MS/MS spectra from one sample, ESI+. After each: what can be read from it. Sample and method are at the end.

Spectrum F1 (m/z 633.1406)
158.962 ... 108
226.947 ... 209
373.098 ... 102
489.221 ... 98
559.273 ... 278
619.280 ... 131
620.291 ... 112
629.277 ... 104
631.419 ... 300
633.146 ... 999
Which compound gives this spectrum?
Ion formula probably C27H30NaO16+. This scan alone may not settle the call. Elutes at 587 s.

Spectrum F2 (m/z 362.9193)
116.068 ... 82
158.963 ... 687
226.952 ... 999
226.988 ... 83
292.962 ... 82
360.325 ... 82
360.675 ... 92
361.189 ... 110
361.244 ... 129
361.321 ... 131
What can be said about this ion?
Reads as inorganic or metal-containing ion. (p = 0.80). Elutes at 647 s.

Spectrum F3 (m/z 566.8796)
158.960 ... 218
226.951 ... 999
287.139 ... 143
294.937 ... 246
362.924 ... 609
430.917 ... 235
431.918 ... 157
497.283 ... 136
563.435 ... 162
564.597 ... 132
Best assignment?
Reads as inorganic or metal-containing ion. This scan alone may not settle the call. (p = 0.63). Elutes at 692 s.

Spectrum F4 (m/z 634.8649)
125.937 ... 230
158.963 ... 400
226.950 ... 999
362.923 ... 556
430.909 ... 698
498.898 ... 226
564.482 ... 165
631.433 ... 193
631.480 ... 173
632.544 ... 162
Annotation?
Reads as inorganic or metal-containing ion. This scan alone may not settle the call. (p = 0.72). Elutes at 698 s.

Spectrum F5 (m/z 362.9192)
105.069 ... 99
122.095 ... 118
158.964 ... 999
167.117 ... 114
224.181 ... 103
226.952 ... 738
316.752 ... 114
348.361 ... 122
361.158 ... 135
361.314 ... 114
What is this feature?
Reads as inorganic or metal-containing ion. (p = 0.80). Elutes at 709 s.

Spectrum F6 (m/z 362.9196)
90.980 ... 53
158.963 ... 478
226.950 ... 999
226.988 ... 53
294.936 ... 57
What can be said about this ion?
Reads as inorganic or metal-containing ion. (p = 0.80). Elutes at 711 s.

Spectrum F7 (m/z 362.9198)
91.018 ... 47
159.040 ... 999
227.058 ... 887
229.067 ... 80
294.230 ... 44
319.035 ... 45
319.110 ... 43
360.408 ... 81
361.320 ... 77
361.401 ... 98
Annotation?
Reads as inorganic or metal-containing ion. This scan alone may not settle the call. (p = 0.76). Elutes at 741 s.

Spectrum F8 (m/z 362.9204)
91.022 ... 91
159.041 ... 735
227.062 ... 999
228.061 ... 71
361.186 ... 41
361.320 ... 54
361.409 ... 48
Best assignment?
Reads as inorganic or metal-containing ion. This scan alone may not settle the call. (p = 0.74). Elutes at 743 s.

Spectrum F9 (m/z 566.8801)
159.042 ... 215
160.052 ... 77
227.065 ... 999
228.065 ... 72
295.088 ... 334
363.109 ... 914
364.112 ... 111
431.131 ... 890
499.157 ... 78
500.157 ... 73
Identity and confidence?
Reads as inorganic or metal-containing ion. This scan alone may not settle the call. (p = 0.60). Elutes at 747 s.

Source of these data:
Source: Cyanobacteria
Mass spectrometer: maXis
Preparation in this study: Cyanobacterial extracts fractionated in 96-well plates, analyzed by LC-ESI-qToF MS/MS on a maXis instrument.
Method: LC-ESI-qToF MS/MS, maXis
Study: Cyanobacteria
Repository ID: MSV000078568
